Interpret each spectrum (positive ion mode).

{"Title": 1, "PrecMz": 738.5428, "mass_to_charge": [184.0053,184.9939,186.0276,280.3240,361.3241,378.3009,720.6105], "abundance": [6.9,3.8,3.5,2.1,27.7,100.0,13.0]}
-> C42H77NO7P+; most likely C42H76NO7P as [M+H]+. No structure assigned. Class: Glycerophospholipids. This scan alone may not settle the call. Eluted at 3412 s.
Assigned peaks: 378.3009 C23H40NO3+

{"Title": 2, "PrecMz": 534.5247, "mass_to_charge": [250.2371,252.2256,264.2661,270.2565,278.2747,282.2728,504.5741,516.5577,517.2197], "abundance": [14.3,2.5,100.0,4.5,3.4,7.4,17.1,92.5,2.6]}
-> Best ion formula, uncertain: C35H68NO2+. Some main peaks are unassigned, so the spectrum may be mixed. Eluted at 3444 s.

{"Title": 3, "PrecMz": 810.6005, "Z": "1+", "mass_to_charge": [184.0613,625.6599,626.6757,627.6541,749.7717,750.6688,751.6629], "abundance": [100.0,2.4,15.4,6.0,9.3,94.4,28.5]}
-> A weak lead: PC 38:4, C46H84NO8P, [M+H]+. Some main peaks are unassigned, so the spectrum may be mixed. Eluted at 3448 s.

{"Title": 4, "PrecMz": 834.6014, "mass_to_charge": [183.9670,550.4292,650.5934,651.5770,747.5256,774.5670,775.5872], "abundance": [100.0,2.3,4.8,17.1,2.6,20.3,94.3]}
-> Best ion formula, uncertain: C48H85NO8P+. This scan alone may not settle the call. Some main peaks are unassigned, so the spectrum may be mixed. Eluted at 3468 s.

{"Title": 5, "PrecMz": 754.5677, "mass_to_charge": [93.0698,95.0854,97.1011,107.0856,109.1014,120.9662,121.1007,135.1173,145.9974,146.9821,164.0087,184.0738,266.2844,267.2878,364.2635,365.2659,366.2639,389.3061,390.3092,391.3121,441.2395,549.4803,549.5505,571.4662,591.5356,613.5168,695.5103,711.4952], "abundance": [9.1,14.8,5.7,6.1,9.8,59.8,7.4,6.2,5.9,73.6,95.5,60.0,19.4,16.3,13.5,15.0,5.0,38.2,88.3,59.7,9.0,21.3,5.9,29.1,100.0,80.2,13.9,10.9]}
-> Small ions: 135.1173 C10H15+, 109.1014 C8H13+, 107.0856 C8H11+, 97.1011 C7H13+, 95.0854 C7H11+, 93.0698 C7H9+. Formula: undetermined. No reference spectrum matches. Eluted at 3475 s.

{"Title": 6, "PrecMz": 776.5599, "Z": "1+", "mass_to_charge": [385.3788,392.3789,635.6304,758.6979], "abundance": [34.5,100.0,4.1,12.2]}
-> Composition C45H79NO7P+; not identified further. This scan alone may not settle the call. Some main peaks are unassigned, so the spectrum may be mixed. Eluted at 3496 s.

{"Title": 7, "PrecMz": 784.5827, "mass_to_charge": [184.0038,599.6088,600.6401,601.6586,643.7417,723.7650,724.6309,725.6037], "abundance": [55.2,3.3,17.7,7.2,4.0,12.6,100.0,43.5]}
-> Best ion formula, uncertain: C42H84NNaO8P+. Some main peaks are unassigned, so the spectrum may be mixed. Eluted at 3500 s.

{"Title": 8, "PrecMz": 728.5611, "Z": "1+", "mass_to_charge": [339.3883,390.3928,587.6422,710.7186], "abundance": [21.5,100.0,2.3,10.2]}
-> Composition C41H79NO7P+; not identified further. This scan alone may not settle the call. Some main peaks are unassigned, so the spectrum may be mixed. Eluted at 3508 s.

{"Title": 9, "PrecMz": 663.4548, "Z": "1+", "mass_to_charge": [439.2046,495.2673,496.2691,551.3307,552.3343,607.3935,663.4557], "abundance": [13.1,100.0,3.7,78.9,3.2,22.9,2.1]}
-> [M+H]+ of C42H63O4P; best candidate, uncertain: Tris(2,4-di-tert-butylphenyl)phosphate, CC(C)(C)c1ccc(OP(=O)(Oc2ccc(C(C)(C)C)cc2C(C)(C)C)Oc2ccc(C(C)(C)C)cc2C(C)(C)C)c(C(C)(C)C)c1. Class: Organic phosphoric acids and derivatives. Eluted at 3511 s.
Assigned peaks: 663.4557 precursor | 607.3935 C38H56O4P+ | 551.3307 C34H48O4P+ | 495.2673 C30H40O4P+ | 439.2046 C26H32O4P+
Candidates for C42H63O4P [M+H]+, with the chance of each: 0.63 Tris(2,4-di-tert-butylphenyl)phosphate, CC(C)(C)c1ccc(OP(=O)(Oc2ccc(C(C)(C)C)cc2C(C)(C)C)Oc2ccc(C(C)(C)C)cc2C(C)(C)C)c(C(C)(C)C)c1 | 0.37 something else

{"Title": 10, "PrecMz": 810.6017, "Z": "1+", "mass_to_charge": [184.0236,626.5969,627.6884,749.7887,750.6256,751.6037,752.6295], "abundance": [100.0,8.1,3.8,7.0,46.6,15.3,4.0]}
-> A weak lead: PC 38:4, C46H84NO8P, [M+H]+. Eluted at 3512 s.
Assigned peaks: 751.6037 C45H84O6P+ | 184.0236 C7H6NO5+

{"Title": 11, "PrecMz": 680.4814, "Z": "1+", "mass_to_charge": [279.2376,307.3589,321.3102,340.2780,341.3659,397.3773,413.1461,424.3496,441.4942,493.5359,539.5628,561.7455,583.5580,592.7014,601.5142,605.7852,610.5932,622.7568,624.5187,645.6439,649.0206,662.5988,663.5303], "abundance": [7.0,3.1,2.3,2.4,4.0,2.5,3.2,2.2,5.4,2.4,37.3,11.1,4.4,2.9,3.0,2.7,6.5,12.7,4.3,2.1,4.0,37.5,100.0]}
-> Best ion formula, uncertain: C42H67NO4P+. This ion alone may not settle the call. Some main peaks are unassigned, so the spectrum may be mixed. Eluted at 3513 s.

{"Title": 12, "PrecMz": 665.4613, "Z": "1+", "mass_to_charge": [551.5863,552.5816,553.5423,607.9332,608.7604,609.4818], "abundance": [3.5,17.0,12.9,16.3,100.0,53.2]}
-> Best ion formula, uncertain: C42H64O4P+. The selected precursor is its M+2 isotope peak. Eluted at 3514 s.

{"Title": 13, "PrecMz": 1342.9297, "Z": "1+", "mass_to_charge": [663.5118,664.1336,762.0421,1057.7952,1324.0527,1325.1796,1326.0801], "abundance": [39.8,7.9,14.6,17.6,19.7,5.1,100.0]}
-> Best ion formula, uncertain: C84H130NO8P2+. This ion alone may not settle the call. Some main peaks are unassigned, so the spectrum may be mixed. Eluted at 3516 s.

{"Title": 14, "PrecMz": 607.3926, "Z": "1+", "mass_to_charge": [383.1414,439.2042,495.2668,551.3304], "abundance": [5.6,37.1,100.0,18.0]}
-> C38H56O4P+; most likely C38H55O4P as [M+H]+. No structure assigned. Class: Organic phosphoric acids and derivatives. Eluted at 3516 s.
Assigned peaks: 551.3304 C34H48O4P+ | 495.2668 C30H40O4P+ | 439.2042 C26H32O4P+ | 383.1414 C22H24O4P+
Candidates for C38H55O4P [M+H]+, with the chance of each: 0.16 CC(C)(C)c1ccc(OP(=O)(Oc2ccc(C(C)(C)C)cc2C(C)(C)C)Oc2ccc(C(C)(C)C)cc2C(C)(C)C)cc1 (in silico) | 0.04 (2-tert-butylphenyl) bis(2,4-ditert-butylphenyl) phosphate, CC(C)(C)c1ccc(OP(=O)(Oc2ccccc2C(C)(C)C)Oc2ccc(C(C)(C)C)cc2C(C)(C)C)c(C(C)(C)C)c1 | 0.80 something else

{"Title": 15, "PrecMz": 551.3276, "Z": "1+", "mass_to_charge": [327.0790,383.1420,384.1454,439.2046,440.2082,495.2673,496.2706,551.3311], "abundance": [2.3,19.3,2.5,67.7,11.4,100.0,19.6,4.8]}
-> C34H48O4P+; most likely C34H47O4P as [M+H]+. No structure assigned. Eluted at 3519 s.
Assigned peaks: 551.3311 precursor | 495.2673 C30H40O4P+ | 439.2046 C26H32O4P+ | 383.1420 C22H24O4P+
Candidates for C34H47O4P [M+H]+, with the chance of each: 0.19 bis(2,4-ditert-butylphenyl) phenyl phosphate, CC(C)(C)c1ccc(OP(=O)(Oc2ccccc2)Oc2ccc(C(C)(C)C)cc2C(C)(C)C)c(C(C)(C)C)c1 | 0.03 CC(C)(C)c1ccc(OP(=O)(Oc2ccc(C(C)(C)C)cc2)Oc2ccc(C(C)(C)C)cc2C(C)(C)C)cc1 (in silico) | 0.78 something else

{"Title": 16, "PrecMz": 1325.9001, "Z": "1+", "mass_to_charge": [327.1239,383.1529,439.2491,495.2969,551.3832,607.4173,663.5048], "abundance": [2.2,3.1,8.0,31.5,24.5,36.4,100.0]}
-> Best ion formula, uncertain: C84H127O8P2+. This ion alone may not settle the call. Some main peaks are unassigned, so the spectrum may be mixed. Eluted at 3522 s.

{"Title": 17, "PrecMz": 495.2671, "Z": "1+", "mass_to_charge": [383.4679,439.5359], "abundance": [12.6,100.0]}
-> Composition C30H40O4P+; not identified further. This scan alone may not settle the call. Some main peaks are unassigned, so the spectrum may be mixed. Eluted at 3522 s.

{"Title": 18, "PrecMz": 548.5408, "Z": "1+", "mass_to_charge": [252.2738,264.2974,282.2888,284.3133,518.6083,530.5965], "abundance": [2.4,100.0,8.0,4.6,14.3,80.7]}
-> Composition C36H70NO2+; not identified further. This scan alone may not settle the call. Some main peaks are unassigned, so the spectrum may be mixed. Eluted at 3523 s.

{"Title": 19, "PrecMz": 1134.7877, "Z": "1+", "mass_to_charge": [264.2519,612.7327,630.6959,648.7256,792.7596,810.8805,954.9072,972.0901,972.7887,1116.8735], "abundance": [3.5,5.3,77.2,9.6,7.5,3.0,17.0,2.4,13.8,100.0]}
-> Best ion formula, uncertain: C60H112NO18+. This scan alone may not settle the call. Some main peaks are unassigned, so the spectrum may be mixed. Eluted at 3527 s.

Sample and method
Source: Homo sapiens
MS platform: LTQ Orbitrap Velos
Preparation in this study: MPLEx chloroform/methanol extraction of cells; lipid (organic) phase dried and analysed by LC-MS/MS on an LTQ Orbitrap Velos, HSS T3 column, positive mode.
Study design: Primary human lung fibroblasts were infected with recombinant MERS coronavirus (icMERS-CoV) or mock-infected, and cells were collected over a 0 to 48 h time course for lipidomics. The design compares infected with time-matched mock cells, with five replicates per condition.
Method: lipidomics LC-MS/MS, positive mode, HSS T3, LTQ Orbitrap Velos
Time: 36 h
Treatment: mock infection (no virus)
Material: primary lung fibroblasts
Dataset: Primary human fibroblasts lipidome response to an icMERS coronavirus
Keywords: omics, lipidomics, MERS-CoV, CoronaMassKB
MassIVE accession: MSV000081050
